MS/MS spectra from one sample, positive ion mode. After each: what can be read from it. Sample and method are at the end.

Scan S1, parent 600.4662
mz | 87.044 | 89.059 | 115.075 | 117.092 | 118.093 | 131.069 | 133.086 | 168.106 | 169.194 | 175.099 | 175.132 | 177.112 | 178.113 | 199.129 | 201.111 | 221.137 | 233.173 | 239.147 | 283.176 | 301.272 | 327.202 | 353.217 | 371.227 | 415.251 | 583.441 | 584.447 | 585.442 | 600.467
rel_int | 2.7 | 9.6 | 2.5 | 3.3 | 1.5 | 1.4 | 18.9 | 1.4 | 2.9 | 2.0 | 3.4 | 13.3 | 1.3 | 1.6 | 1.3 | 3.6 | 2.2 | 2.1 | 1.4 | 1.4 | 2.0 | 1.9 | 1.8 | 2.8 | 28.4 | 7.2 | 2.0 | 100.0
ann | C4H7O2+ | C4H9O2+ | C6H11O2+ | C6H13O2+ | - | - | C6H13O3+ | - | - | - | C9H19O3+ | C8H17O4+ | - | - | C10H17O4+ | C10H21O5+ | C12H25O4+ | C10H23O6+ | C12H27O7+ | C18H37O3+ | C14H31O8+ | - | C16H35O9+ | C18H39O10+ | C30H63O10+ (loss of NH3) | - | - | C30H66NO10+ (precursor)
Interpretation: Tentatively Polidocanol, CCCCCCCCCCCCOCCOCCOCCOCCOCCOCCOCCOCCOCCO or a related isomer (C30H62O10, [M+NH4]+). RT 6.6 min.
Structure candidates for C30H62O10 [M+NH4]+, most likely first: Polidocanol, CCCCCCCCCCCCOCCOCCOCCOCCOCCOCCOCCOCCOCCO 56%; other 44%

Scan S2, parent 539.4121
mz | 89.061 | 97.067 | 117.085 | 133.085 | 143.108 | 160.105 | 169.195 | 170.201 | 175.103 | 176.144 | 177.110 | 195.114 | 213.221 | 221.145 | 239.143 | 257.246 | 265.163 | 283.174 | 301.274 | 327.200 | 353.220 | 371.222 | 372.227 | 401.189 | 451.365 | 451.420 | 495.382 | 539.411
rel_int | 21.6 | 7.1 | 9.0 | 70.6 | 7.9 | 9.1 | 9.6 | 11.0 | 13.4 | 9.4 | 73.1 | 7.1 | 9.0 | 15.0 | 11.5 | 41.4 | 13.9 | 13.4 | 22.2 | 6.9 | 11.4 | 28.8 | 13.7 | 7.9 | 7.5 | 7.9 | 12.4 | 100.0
ann | C4H9O2+ | - | - | C6H13O3+ | C8H15O2+ | - | C12H25+ | - | - | - | - | - | C14H29O+ | - | C17H19O+ | C16H33O2+ | C12H25O6+ | C12H27O7+ | C18H37O3+ | C14H31O8+ | - | - | - | - | C24H51O7+ (loss of C4H8O2) | - | - | C28H59O9+ (precursor)
Interpretation: Tentative composition C28H59O9+. RT 6.6 min.
Structure candidates for C28H58O9 [M+H]+, most likely first: Octaethylene glycol monododecyl ether, CCCCCCCCCCCCOCCOCCOCCOCCOCCOCCOCCOCCO 47%; CCCCCCCCCCCCC(O)COCCOCCOCCOCCOCCOCCOCCO 3%; other 50%

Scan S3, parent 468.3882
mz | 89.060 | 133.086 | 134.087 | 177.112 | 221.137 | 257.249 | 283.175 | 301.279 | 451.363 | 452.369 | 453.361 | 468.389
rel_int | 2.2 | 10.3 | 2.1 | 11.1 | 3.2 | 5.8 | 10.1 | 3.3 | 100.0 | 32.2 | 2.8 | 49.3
ann | - | - | - | - | - | C16H33O2+ | C12H27O7+ | - | C24H51O7+ (loss of NH3) | - | - | C24H54NO7+ (precursor)
Interpretation: [M+NH4]+ of C24H50O7; probably Hexaethylene glycol monododecyl ether, CCCCCCCCCCCCOCCOCCOCCOCCOCCOCCO or a near isomer. Likely class: Organooxygen compounds. RT 6.6 min.
Structure candidates for C24H50O7 [M+NH4]+, most likely first: Hexaethylene glycol monododecyl ether, CCCCCCCCCCCCOCCOCCOCCOCCOCCOCCO 70%; other 30%

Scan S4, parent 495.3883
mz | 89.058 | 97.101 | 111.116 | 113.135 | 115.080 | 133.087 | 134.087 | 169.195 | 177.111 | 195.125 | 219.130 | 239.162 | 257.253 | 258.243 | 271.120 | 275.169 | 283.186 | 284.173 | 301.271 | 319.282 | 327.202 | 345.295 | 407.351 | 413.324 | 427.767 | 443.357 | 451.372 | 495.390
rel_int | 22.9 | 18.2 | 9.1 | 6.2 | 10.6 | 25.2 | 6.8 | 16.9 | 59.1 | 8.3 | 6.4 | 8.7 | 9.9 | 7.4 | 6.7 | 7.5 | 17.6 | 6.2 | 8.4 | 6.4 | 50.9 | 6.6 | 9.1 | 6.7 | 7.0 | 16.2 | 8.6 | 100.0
ann | - | C7H13+ | C8H15+ | - | - | C6H13O3+ | - | C12H25+ | C8H17O4+ | - | - | - | - | - | - | - | - | - | C18H37O3+ | C18H39O4+ | C14H31O8+ | - | - | C24H45O5+ (loss of C2H10O3) | - | - | - | C26H55O8+ (precursor)
Interpretation: Likely formula C26H54O8 ([M+H]+, ion C26H55O8+). Likely class: Organooxygen compounds. RT 6.6 min.
Structure candidates for C26H54O8 [M+H]+, most likely first: Dodecylheptaglycol, CCCCCCCCCCCCOCCOCCOCCOCCOCCOCCOCCO 38%; CCCCCCCCCCCCC(O)COCCOCCOCCOCCOCCOCCO 6%; CCCCCCOCCOCCOCCOCCOCCOCCOCCOCCCCCC 6%; CCCCCCCC(CCCC)OCCOCCOCCOCCOCCOCCOCCO 6%; CCCCCCCOCCOCCOCCOCCOCCOCCOCCOCCCCC 3%; other 41%

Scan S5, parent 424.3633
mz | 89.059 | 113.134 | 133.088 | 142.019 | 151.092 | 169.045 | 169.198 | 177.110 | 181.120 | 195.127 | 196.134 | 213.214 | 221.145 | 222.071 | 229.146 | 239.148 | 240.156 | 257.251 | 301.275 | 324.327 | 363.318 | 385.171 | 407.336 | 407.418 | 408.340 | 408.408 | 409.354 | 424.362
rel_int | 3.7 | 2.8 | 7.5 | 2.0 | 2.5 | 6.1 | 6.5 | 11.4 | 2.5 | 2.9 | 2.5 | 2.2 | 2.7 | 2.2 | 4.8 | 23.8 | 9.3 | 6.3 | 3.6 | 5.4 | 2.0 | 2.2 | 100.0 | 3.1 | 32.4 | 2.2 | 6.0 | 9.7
ann | - | - | - | - | - | - | - | - | - | - | - | - | - | - | - | C10H23O6+ | - | - | - | C21H42NO+ | - | - | C22H47O6+ (loss of NH3) | - | - | - | - | C22H50NO6+ (precursor)
Interpretation: [M+NH4]+ of C22H46O6; probably Laureth-5, CCCCCCCCCCCCOCCOCCOCCOCCOCCO or a near isomer. RT 6.6 min.
Structure candidates for C22H46O6 [M+NH4]+, most likely first: Laureth-5, CCCCCCCCCCCCOCCOCCOCCOCCOCCO 79%; other 21%

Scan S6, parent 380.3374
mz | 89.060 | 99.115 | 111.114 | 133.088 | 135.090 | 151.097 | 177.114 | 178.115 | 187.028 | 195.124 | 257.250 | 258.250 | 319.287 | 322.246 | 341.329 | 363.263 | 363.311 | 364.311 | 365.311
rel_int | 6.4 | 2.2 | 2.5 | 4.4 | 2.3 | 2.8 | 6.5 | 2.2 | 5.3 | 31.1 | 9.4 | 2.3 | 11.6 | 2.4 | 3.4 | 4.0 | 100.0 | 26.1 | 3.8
ann | - | - | - | - | - | - | - | - | - | - | - | - | - | - | - | - | C20H43O5+ (loss of NH3) | - | -
Interpretation: [M+NH4]+ of C20H42O5; probably 3,6,9,12-Tetraoxatetracosan-1-ol, CCCCCCCCCCCCOCCOCCOCCOCCO or a near isomer. A better scan would help confirm this. RT 6.6 min.
Structure candidates for C20H42O5 [M+NH4]+, most likely first: 3,6,9,12-Tetraoxatetracosan-1-ol, CCCCCCCCCCCCOCCOCCOCCOCCO 76%; other 24%

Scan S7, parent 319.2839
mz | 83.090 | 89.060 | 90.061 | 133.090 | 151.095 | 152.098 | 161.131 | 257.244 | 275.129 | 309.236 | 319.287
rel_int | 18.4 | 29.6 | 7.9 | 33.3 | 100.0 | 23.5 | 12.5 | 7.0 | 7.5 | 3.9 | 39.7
ann | - | - | - | - | C6H15O4+ | - | - | - | - | - | C18H39O4+ (precursor)
Interpretation: Likely formula C18H38O4 ([M+H]+, ion C18H39O4+). A better scan would help confirm this. RT 6.6 min.
Structure candidates for C18H38O4 [M+H]+, most likely first: Triethylene Glycol Monododecyl Ether, CCCCCCCCCCCCOCCOCCOCCO 25%; other 75%

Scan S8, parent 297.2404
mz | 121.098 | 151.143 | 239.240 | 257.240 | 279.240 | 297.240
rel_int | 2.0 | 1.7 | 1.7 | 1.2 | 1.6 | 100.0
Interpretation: Ion formula C18H33O3+; adduct and structure open. A better scan would help confirm this. RT 6.6 min.

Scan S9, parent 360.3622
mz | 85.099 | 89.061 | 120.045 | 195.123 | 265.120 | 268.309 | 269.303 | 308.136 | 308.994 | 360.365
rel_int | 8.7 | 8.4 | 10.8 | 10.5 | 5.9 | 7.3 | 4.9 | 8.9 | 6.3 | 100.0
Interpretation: Tentative composition C25H46N+. RT 6.7 min.

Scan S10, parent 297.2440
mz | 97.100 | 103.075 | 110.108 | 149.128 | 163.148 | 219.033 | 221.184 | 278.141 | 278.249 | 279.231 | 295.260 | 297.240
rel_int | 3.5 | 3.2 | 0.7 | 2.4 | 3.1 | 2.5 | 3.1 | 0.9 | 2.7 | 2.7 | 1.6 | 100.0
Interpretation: Ion formula C18H33O3+; adduct and structure open. A better scan would help confirm this. RT 6.7 min.

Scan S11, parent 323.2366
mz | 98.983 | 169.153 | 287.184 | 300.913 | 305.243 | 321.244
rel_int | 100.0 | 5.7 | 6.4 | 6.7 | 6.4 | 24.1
ann | H4O4P+ | - | - | - | - | -
Interpretation: Likely formula C16H35O4P ([M+H]+, ion C16H36O4P+). A better scan would help confirm this. RT 6.7 min.
Structure candidates for C16H35O4P [M+H]+, most likely first: Bis(2-ethylhexyl) phosphate, CCCCC(CC)COP(=O)(O)OCC(CC)CCCC 31%; other 69%

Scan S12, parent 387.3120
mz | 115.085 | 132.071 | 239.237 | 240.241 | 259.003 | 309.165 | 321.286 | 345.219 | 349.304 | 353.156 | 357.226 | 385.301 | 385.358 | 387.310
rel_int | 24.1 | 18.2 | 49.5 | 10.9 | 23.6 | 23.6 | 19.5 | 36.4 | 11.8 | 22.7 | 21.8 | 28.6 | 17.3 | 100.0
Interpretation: Tentative composition C22H43O5+. A better scan would help confirm this. Some main peaks are unassigned, so the spectrum may be mixed. RT 6.7 min.

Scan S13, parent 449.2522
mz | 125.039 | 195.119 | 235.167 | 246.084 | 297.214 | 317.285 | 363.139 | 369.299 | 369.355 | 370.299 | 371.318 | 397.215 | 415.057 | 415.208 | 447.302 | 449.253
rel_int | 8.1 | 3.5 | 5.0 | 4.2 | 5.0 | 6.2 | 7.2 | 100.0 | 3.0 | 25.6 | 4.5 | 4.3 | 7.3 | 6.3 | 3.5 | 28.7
ann | - | - | - | - | - | - | - | C20H42NaO4+ (loss of SO3) | - | - | - | - | - | - | - | C20H42NaO7S+ (precursor)
Interpretation: Likely formula C20H42O7S ([M+Na]+, ion C20H42NaO7S+). RT 6.7 min.
Structure candidates for C20H42O7S [M+Na]+, most likely first: 2-[2-(2-tetradecoxyethoxy)ethoxy]ethyl hydrogen sulfate, CCCCCCCCCCCCCCOCCOCCOCCOS(=O)(=O)O 47%; other 53%

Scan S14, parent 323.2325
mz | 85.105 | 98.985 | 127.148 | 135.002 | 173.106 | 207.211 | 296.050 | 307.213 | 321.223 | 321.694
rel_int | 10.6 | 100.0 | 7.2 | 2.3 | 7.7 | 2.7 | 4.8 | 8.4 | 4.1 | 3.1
ann | - | H4O4P+ | C9H19+ | - | - | - | - | - | - | -
Interpretation: Likely formula C16H35O4P ([M+H]+, ion C16H36O4P+). Likely class: Organic phosphoric acids and derivatives. A better scan would help confirm this. RT 6.7 min.
Structure candidates for C16H35O4P [M+H]+, most likely first: Bis(2-ethylhexyl) phosphate, CCCCC(CC)COP(=O)(O)OCC(CC)CCCC 31%; other 69%

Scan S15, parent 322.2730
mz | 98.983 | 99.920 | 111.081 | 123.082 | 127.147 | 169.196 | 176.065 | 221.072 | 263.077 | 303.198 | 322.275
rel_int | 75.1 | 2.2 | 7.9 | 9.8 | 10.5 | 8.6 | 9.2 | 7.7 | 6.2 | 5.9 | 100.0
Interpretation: Ion formula C20H36NO2+; adduct and structure open. A better scan would help confirm this. RT 6.8 min.

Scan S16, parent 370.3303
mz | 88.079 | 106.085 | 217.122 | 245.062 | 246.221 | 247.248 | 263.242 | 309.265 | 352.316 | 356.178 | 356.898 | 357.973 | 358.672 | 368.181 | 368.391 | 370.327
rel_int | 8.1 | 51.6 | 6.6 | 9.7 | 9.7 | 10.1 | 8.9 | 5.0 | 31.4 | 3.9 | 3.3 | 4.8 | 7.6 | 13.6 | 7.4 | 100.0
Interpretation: Not annotated. RT 6.8 min.

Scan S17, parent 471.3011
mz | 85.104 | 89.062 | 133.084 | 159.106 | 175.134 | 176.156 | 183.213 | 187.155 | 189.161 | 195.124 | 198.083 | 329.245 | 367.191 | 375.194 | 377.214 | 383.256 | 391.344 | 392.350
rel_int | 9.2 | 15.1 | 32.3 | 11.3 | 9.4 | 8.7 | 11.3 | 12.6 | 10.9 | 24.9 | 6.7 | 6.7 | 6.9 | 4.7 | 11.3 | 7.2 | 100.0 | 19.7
ann | - | - | - | - | C9H19O3+ | - | - | - | - | C8H19O5+ | - | - | - | - | - | - | C22H47O5+ (loss of SO3) | -
Interpretation: Tentative composition C22H47O8S+. A better scan would help confirm this. RT 6.8 min.
Structure candidates for C22H46O8S [M+H]+, most likely first: CCCCCCCCCCCCCCOCCOCCOCCOCCOS(=O)(=O)O 27%; CCCCCCCCCCCCOCCOCCOCCOCC(CC)OS(=O)(=O)O 9%; CCCCCCCCCCOCCCOCCCOCCCOCCCOS(=O)(=O)O 4%; other 60%

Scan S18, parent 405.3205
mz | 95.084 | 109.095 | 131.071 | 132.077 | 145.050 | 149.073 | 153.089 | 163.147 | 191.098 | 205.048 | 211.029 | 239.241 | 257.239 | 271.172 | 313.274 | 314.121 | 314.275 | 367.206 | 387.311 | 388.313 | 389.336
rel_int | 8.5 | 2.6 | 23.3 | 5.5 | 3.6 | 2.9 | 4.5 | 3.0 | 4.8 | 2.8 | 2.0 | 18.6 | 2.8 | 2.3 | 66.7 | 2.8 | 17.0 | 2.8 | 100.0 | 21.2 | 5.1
ann | - | - | C6H11O3+ | - | - | - | - | - | - | - | - | - | - | - | C19H37O3+ (loss of C3H8O3) | - | - | - | C22H43O5+ (loss of H2O) | - | -
Interpretation: Likely formula C22H44O6 ([M+H]+, ion C22H45O6+). A better scan would help confirm this. RT 6.8 min.

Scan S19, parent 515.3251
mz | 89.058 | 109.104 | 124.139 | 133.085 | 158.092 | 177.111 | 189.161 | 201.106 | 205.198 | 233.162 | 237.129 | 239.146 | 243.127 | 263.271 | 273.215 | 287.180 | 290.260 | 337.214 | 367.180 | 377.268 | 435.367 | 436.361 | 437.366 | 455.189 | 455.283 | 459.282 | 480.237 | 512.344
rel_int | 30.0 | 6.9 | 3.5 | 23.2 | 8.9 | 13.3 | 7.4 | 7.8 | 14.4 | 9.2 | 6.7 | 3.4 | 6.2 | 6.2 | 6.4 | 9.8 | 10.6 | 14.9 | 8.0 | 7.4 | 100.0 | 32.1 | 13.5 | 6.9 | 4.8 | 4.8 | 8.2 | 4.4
ann | - | - | - | C6H13O3+ | - | C8H17O4+ | - | - | - | - | - | - | - | C19H35+ | - | - | - | - | - | C23H37O4+ | C24H51O6+ (loss of SO3) | - | - | - | - | - | - | -
Interpretation: Tentatively CCCCCCCCCCCCCCOCCOCCOCCOCCOCCOS(=O)(=O)O or a related isomer (C24H50O9S, [M+H]+). A better scan would help confirm this. RT 6.8 min.
Structure candidates for C24H50O9S [M+H]+, most likely first: CCCCCCCCCCCCCCOCCOCCOCCOCCOCCOS(=O)(=O)O 57%; other 43%

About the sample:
Species: Homo sapiens
Mass spectrometer: maXis
Preparation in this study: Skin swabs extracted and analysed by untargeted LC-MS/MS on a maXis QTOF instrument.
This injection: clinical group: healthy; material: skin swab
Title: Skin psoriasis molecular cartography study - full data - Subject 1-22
Keywords: Skin, Psoriasis
